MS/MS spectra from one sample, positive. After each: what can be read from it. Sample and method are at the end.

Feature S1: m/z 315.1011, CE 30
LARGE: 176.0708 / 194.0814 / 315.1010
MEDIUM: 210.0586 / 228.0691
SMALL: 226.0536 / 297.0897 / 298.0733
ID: Ion C13H19N2O5S+, likely [M+H]+ of C13H18N2O5S; structure open. Estimated probability 0.89. RT = 525 s.
Peaks:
  315.1010 precursor
  228.0691 C10H14NO3S+
  226.0536 C10H12NO3S+
  210.0586 C10H12NO2S+
  194.0814 C10H12NO3+
  176.0708 C10H10NO2+

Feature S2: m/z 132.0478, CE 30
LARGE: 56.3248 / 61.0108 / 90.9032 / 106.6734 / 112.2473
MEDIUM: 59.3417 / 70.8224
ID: Tentative composition C5H10NOS+. Some main peaks are unassigned, so the spectrum may be mixed. RT = 855 s

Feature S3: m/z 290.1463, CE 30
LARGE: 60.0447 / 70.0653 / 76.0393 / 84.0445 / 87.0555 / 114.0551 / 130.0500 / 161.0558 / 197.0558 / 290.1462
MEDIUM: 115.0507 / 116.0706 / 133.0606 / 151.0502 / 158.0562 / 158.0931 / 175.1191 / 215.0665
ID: Tentative composition C10H20N5O5+. Estimated probability 0.79. The spectrum may be mixed. RT = 592 s.
Peaks:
  290.1462 precursor
  215.0665 C8H11N2O5+
  197.0558 C8H9N2O4+
  175.1191 C6H15N4O2+
  161.0558 C5H9N2O4+
  158.0931 C6H12N3O2+
  158.0562 C5H8N3O3+
  151.0502 C7H7N2O2+
  133.0606 C4H9N2O3+
  130.0500 C5H8NO3+
  116.0706 C5H10NO2+
  115.0507 C4H7N2O2+
  114.0551 C5H8NO2+
  87.0555 C3H7N2O+
  84.0445 C4H6NO+
  76.0393 C2H6NO2+
  70.0653 C4H8N+
  60.0447 C2H6NO+

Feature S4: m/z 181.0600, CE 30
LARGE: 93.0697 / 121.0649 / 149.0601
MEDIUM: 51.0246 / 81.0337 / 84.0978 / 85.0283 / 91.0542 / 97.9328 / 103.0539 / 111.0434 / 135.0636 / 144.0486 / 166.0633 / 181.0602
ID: Low-mass fragments fit 103.0539 C8H7+, 85.0283 C4H5O2+, 81.0337 C5H5O+. Formula: undetermined. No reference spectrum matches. RT = 544 s

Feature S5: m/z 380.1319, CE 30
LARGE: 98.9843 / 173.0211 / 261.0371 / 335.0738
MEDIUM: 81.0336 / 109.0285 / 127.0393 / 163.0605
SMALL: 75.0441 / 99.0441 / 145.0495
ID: Tentative composition C11H27NO11P+. Estimated probability 0.58. RT = 585 s.
Peaks:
  335.0738 C9H20O11P+
  261.0371 C6H14O9P+
  173.0211 C3H10O6P+
  163.0605 C6H11O5+
  127.0393 C6H7O3+
  109.0285 C6H5O2+
  98.9843 H4O4P+
  81.0336 C5H5O+

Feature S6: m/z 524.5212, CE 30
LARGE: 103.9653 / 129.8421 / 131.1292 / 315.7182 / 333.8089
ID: Likely inorganic or metal-containing ion. Estimated probability 0.65. RT = 529 s

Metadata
Organism or sample type: Arabidopsis thaliana
Instrument: Thermo Q Exactive HF hybrid Orbitrap
Method: HILIC amide, positive mode
Material: plant tissue
Dataset: Arabidopsis Nit1 knockout metabolomics
Repository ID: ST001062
